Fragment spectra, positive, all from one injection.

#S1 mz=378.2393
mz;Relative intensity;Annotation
265.151;9;C14H21N2O3+
235.088;11;
221.126;11;C12H17N2O2+
217.136;12;
213.159;9;C11H21N2O2+
186.165;11;
185.164;79;C10H21N2O+
173.062;5;
172.113;12;
166.085;27;C9H12NO2+
120.080;26;C8H10N+
109.029;6;C6H5O2+
86.096;100;C5H12N+
72.080;14;C4H10N+
Result: Tentatively Val-Ile-Phe, CCC(C)C(NC(=O)C(N)C(C)C)C(=O)NC(Cc1ccccc1)C(=O)O or a related isomer (C20H31N3O4, [M+H]+). Class: Polypeptides. RT = 3.9 min.
Ranked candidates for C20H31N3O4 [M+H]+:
Val-Leu-Phe, CC(C)CC(NC(=O)C(N)C(C)C)C(=O)NC(Cc1ccccc1)C(=O)O 0.19
Val-Ile-Phe, CCC(C)C(NC(=O)C(N)C(C)C)C(=O)NC(Cc1ccccc1)C(=O)O 0.08
other 0.73

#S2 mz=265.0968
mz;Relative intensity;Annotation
265.097;94;C16H13N2O2+ precursor
248.091;10;
247.086;39;C16H11N2O+
235.086;10;C15H11N2O+
220.095;5;
219.091;27;C15H11N2+
208.095;4;
207.089;28;
206.083;100;
205.075;4;
185.071;11;C11H9N2O+
167.060;10;C11H7N2+ (piece *c1nccc2c1[nH]c1ccccc12)
Result: Likely Perlolyrine, OCc1ccc(-c2nccc3c2[nH]c2ccccc23)o1 (C16H12N2O2, [M+H]+). RT = 3.9 min.
Ranked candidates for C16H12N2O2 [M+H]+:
Perlolyrine, OCc1ccc(-c2nccc3c2[nH]c2ccccc23)o1 0.74
other 0.26

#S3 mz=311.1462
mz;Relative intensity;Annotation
311.146;100;C14H24NaO6+ precursor
309.166;4;
293.134;5;C14H22NaO5+
251.126;5;
249.144;6;C13H22NaO3+
241.051;3;
239.057;3;
225.084;4;
189.050;4;
149.061;12;
109.027;16;
105.033;5;C7H5O+
Result: Tentative composition C14H24NaO6+. RT = 4.0 min

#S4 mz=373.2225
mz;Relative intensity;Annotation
211.169;52;C13H23O2+
193.158;80;C13H21O+
175.147;48;C13H19+
151.147;27;C11H19+
151.112;16;C10H15O+
149.131;11;C11H17+
137.095;36;C9H13O+
135.116;100;C10H15+
133.100;24;C10H13+
123.079;12;C8H11O+
119.084;16;C9H11+
109.100;74;C8H13+
107.085;12;C8H11+
95.085;14;C7H11+
Result: Ion C19H33O7+, likely [M+H]+ of C19H32O7; structure open. Class: Fatty Acyls. RT = 4.1 min.
Ranked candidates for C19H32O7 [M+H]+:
CC1=CC(=O)CC(C)(C)C1CCC(C)OC1OC(CO)C(O)C(O)C1O 0.12
other 0.88

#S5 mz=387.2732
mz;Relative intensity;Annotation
315.097;3;
274.104;7;
273.101;4;
257.103;4;
256.096;18;
212.126;3;
206.134;14;
205.131;100;C10H18N2NaO+
196.132;4;
178.119;22;C9H17NNaO+
146.058;8;
120.082;3;
Result: Tentative composition C20H36N4NaO2+. RT = 4.1 min

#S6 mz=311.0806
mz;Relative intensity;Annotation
311.080;18;C12H15N4O4S+ precursor
245.102;11;C12H13N4O2+
230.079;5;
218.022;8;C6H8N3O4S+ (piece *S(=O)(=O)Nc1cc(OC)nc(OC)n1)
173.057;7;
157.078;7;
156.076;100;C6H10N3O2+ (piece *Nc1cc(OC)nc(OC)n1)
156.010;38;C6H6NO2S+ (piece *S(=O)(=O)c1ccc(N)cc1)
155.068;8;
154.060;11;C6H8N3O2+ (piece *Nc1cc(OC)nc(OC)n1)
141.052;4;
127.049;4;C5H7N2O2+
108.044;36;C6H6NO+
92.049;18;C6H6N+ (piece *c1ccc(N)cc1)
Result: Likely Sulfadimethoxine, COc1cc(NS(=O)(=O)c2ccc(N)cc2)nc(OC)n1 (C12H14N4O4S, [M+H]+). Class: Benzene and substituted derivatives. RT = 4.4 min.
Ranked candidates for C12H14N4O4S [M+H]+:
Sulfadimethoxine, COc1cc(NS(=O)(=O)c2ccc(N)cc2)nc(OC)n1 0.79
sulphamoprine, COc1cc(OC)nc(NS(=O)(=O)c2ccc(N)cc2)n1 0.09
Sulfadoxine, COc1ncnc(NS(=O)(=O)c2ccc(N)cc2)c1OC 0.05
other 0.07

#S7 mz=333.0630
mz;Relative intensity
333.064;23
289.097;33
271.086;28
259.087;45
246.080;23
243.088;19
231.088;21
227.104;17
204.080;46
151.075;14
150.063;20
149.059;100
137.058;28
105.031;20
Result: Ion formula C12H14N4NaO4S+; adduct and structure open. This ion alone may not settle the call. RT = 4.4 min

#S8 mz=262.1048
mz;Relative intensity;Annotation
233.165;7;
216.138;10;
189.146;5;
188.143;30;
170.104;6;
132.080;8;C9H10N+
121.082;11;
120.080;100;C8H10N+
114.090;7;C6H12NO+
113.034;6;
105.068;12;C8H9+
103.053;6;C8H7+
91.054;5;C7H7+
86.095;5;
Result: Tentative composition C14H16NO4+. A better scan would help confirm this. RT = 4.4 min

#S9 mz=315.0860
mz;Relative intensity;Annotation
245.082;6;
229.083;6;C14H13O3+
189.055;14;C11H9O3+
187.075;11;C12H11O2+
161.059;13;C10H9O2+
150.066;5;
149.059;59;C9H9O2+
147.044;24;C9H7O2+
120.052;4;
119.049;36;C8H7O+
110.030;4;
109.027;100;C6H5O2+
105.034;14;C7H5O+
81.033;9;C5H5O+
Result: Ion C17H15O6+, likely [M+H]+ of C17H14O6; structure open. RT = 4.5 min

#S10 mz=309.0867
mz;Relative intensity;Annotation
309.087;6;C17H13N2O4+ precursor
281.092;11;C16H13N2O3+
264.084;16;
263.081;100;C16H11N2O2+
235.085;8;C15H11N2O+
234.078;4;
207.090;8;C14H11N2+
206.083;17;
205.075;5;C14H9N2+
180.080;4;
Result: Likely Flazin, O=C(O)c1cc2c([nH]c3ccccc32)c(-c2ccc(CO)o2)n1 (C17H12N2O4, [M+H]+). Class: Harmala alkaloids. RT = 4.6 min.
Ranked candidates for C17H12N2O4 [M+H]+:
Flazin, O=C(O)c1cc2c([nH]c3ccccc32)c(-c2ccc(CO)o2)n1 0.81
other 0.19

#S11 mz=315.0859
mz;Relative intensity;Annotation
251.054;5;C12H11O6+
189.053;5;C11H9O3+
187.121;9;
161.057;9;
150.061;7;
149.060;100;C9H9O2+
149.014;10;
131.000;9;
109.029;9;C6H5O2+
106.040;6;
105.032;37;C7H5O+
81.069;5;C6H9+
Result: Ion C17H15O6+, likely [M+H]+ of C17H14O6; structure open. RT = 5.3 min.
Ranked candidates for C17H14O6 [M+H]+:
4-(2-benzoyloxyethoxycarbonyl)benzoic acid, O=C(O)c1ccc(C(=O)OCCOC(=O)c2ccccc2)cc1 0.10
2-(2-benzoyloxyethoxycarbonyl)benzoic acid, O=C(OCCOC(=O)c1ccccc1C(=O)O)c1ccccc1 0.08
other 0.82

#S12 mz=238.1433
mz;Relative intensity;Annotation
238.144;11;C13H20NO3+ precursor
179.125;8;
178.122;100;C11H16NO+
150.126;6;C10H16N+
149.082;5;
148.075;19;C9H10NO+
136.112;26;C9H14N+
121.087;4;
119.085;7;C9H11+
109.064;10;C7H9O+
108.080;3;
Result: Ion C13H20NO3+, likely [M+H]+ of C13H19NO3; structure open. RT = 5.4 min

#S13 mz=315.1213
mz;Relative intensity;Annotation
193.047;7;C10H9O4+
177.006;5;
171.002;4;
155.029;4;
151.038;29;C8H7O3+
150.066;11;
149.058;100;C9H9O2+
149.007;5;
131.000;9;
105.033;29;C7H5O+
Result: [M+H]+ of C18H18O5; best candidate, uncertain: Diethylene glycol dibenzoate, O=C(OCCOCCOC(=O)c1ccccc1)c1ccccc1. RT = 5.9 min.
Ranked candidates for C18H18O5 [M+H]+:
Diethylene glycol dibenzoate, O=C(OCCOCCOC(=O)c1ccccc1)c1ccccc1 0.66
other 0.34

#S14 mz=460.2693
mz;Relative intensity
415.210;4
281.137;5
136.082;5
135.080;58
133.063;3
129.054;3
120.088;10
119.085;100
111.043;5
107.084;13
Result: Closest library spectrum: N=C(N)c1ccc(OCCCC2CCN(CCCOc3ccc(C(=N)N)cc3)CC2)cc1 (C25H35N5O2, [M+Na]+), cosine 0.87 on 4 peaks; too weak to name it. RT = 6.3 min

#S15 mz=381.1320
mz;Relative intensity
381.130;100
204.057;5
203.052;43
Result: Tentative composition C20H22NaO6+. RT = 6.6 min

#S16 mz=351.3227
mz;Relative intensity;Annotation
351.323;28;C19H39N6+ precursor
239.197;31;C11H23N6+
191.025;5;
149.010;7;
133.067;5;
127.072;100;
Result: Ion C19H39N6+, likely [M+H]+ of C19H38N6; structure open. A better scan would help confirm this. RT = 6.7 min.
Ranked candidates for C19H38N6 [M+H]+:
CC(C)(C)CC(C)(C)Nc1nc(N)nc(NC(C)(C)CC(C)(C)C)n1 (in silico) 0.11
CCC(C)(C)C(C)(C)N(c1nc(N)nc(N)n1)C(C)(C)C(C)(C)CC 0.04
other 0.85

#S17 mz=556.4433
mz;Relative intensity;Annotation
371.228;49;C16H35O9+
337.102;12;
327.200;16;C14H31O8+
283.174;7;C12H27O7+
221.134;7;
177.111;42;C8H17O4+
134.090;8;
133.085;100;C6H13O3+
89.060;45;C4H9O2+
Result: Tentatively Octaethylene glycol monododecyl ether, CCCCCCCCCCCCOCCOCCOCCOCCOCCOCCOCCOCCO or a related isomer (C28H58O9, [M+NH4]+). Class: Organooxygen compounds. RT = 7.7 min.
Ranked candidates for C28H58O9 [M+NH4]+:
Octaethylene glycol monododecyl ether, CCCCCCCCCCCCOCCOCCOCCOCCOCCOCCOCCOCCO 0.52
CCCCCCCCCCC(C)OCCOCCOCCOCCOCCOCCOCCOCCO (in silico) 0.04
CCCCCCCCCC(CC)OCCOCCOCCOCCOCCOCCOCCOCCO (in silico) 0.03
other 0.41

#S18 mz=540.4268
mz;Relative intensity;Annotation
540.427;34;C31H58NO6+ precursor
366.331;5;
342.326;4;
341.326;29;
340.321;100;C21H42NO2+
340.265;3;
284.265;5;
283.262;26;C18H35O2+
270.312;3;
123.116;20;C9H15+
102.089;5;
Result: Ion C31H58NO6+, likely [M+H]+ of C31H57NO6; structure open. Class: Fatty Acyls. RT = 7.9 min.
Ranked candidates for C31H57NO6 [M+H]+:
CCCCCCCCCCCCCCCC(=O)OCCN1C(C)(C)CC(OC(=O)CCC(=O)O)CC1(C)C (in silico) 0.23
other 0.77

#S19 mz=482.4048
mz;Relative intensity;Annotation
480.510;16;
283.175;65;C12H27O7+
214.062;12;
177.112;17;
171.096;11;
153.098;9;
149.094;37;C10H13O+
134.106;9;
134.087;9;
133.087;100;
89.058;38;
Result: Ion C25H56NO7+, likely [M+NH4]+ of C25H52O7; structure open. Class: Organooxygen compounds. A better scan would help confirm this. RT = 8.2 min.
Ranked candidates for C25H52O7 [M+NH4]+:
CCCCCCCCCCCCCOCCOCCOCCOCCOCCOCCO 0.22
CCCCCCCCCCCC(C)OCCOCCOCCOCCOCCOCCO (in silico) 0.06
other 0.72

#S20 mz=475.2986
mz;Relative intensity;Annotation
473.129;4;
419.245;5;
364.178;26;
363.172;80;C20H28O4P+
308.114;18;
307.108;100;C16H20O4P+
269.064;4;
253.046;5;
252.049;11;
251.047;74;
200.041;4;
Result: Ion C28H44O4P+, likely [M+H]+ of C28H43O4P; structure open. Class: Organic phosphoric acids and derivatives. RT = 8.3 min.
Ranked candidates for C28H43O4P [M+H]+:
bis(2,4-ditert-butylphenyl) hydrogen phosphate, CC(C)(C)c1ccc(OP(=O)(O)Oc2ccc(C(C)(C)C)cc2C(C)(C)C)c(C(C)(C)C)c1 0.30
bis(2,6-ditert-butylphenyl) hydrogen phosphate, CC(C)(C)c1cccc(C(C)(C)C)c1OP(=O)(O)Oc1c(C(C)(C)C)cccc1C(C)(C)C 0.07
CC(C)(C)CC(C)(C)c1ccc(OP(=O)(O)Oc2ccc(C(C)(C)CC(C)(C)C)cc2)cc1 0.04
bis(3,5-ditert-butylphenyl) hydrogen phosphate, CC(C)(C)c1cc(OP(=O)(O)Oc2cc(C(C)(C)C)cc(C(C)(C)C)c2)cc(C(C)(C)C)c1 0.03
other 0.56

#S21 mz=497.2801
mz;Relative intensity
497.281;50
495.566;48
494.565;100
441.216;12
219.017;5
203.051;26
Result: Ion formula C28H43NaO4P+; adduct and structure open. This ion alone may not settle the call. Some main peaks are unassigned, so the spectrum may be mixed. RT = 8.4 min

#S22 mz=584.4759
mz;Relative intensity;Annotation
372.229;4;
371.225;15;C16H35O9+
327.189;5;
305.265;11;
304.261;100;C20H34NO+
283.179;6;
177.107;9;
133.086;21;C6H13O3+
89.058;13;C4H9O2+
Result: Tentative composition C30H66NO9+. RT = 8.5 min

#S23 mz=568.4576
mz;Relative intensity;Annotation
568.457;32;C33H62NO6+ precursor
394.368;4;C25H48NO2+
388.285;5;
370.357;3;
369.356;18;
368.353;100;C23H46NO2+
328.321;4;
312.300;4;
311.295;27;C20H39O2+
310.308;3;
282.281;5;
123.116;15;C9H15+
102.090;7;C5H12NO+
Result: Ion C33H62NO6+, likely [M+H]+ of C33H61NO6; structure open. RT = 8.6 min.
Ranked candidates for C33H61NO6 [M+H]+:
CCCCCCCCCCCCCCCCCC(=O)OCCN1C(C)(C)CC(OC(=O)CCC(=O)O)CC1(C)C (in silico) 0.22
other 0.78

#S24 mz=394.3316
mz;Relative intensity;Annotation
394.332;100;C24H44NO3+ precursor
377.325;3;
376.321;11;C24H42NO2+
143.052;3;
142.049;39;C6H8NO3+
138.054;2;
126.054;2;
125.042;5;
124.038;72;C6H6NO2+
121.051;4;
Result: Tentative composition C24H44NO3+. RT = 9.2 min

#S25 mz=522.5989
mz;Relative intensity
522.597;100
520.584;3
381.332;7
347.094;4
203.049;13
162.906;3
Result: Ion formula C36H76N+; adduct and structure open. A better scan would help confirm this. RT = 9.7 min

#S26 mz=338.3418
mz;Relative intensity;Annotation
338.342;100;C22H44NO+ precursor
321.315;41;C22H41O+
303.306;36;
149.132;49;C11H17+
135.116;68;C10H15+
121.100;34;C9H13+
114.090;55;C6H12NO+
111.080;32;C7H11O+
109.100;37;C8H13+
107.085;39;C8H11+
100.075;50;C5H10NO+
97.101;50;C7H13+
95.085;45;C7H11+
83.085;53;C6H11+
Result: Ion C22H44NO+, likely [M+H]+ of C22H43NO; structure open. Class: Fatty Acyls. RT = 9.7 min

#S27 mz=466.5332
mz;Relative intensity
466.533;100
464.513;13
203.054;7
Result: Tentative composition C32H68N+. RT = 10.5 min

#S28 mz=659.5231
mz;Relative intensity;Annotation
659.522;100;C41H71O6+ precursor
656.677;3;
522.464;6;
521.458;7;C33H61O4+
437.364;8;
358.305;5;
356.284;5;
355.281;15;C21H39O4+
203.054;4;C8H11O6+
183.172;5;
99.079;4;C6H11O+
Result: Tentative composition C41H71O6+. RT = 10.5 min

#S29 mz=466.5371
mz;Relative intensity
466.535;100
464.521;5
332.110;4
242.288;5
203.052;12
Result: Tentative composition C32H68N+. A better scan would help confirm this. RT = 10.9 min

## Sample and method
Source given for the study: food metagenome
Acquired on: maXis
Setting: liquid
Extract: ethanol-water (9:1)
Method: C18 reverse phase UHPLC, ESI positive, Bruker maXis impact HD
Food category: food_source_plant
Material: Vinegar
Data set: GFOP - Food - Beverage - Data set 1
MassIVE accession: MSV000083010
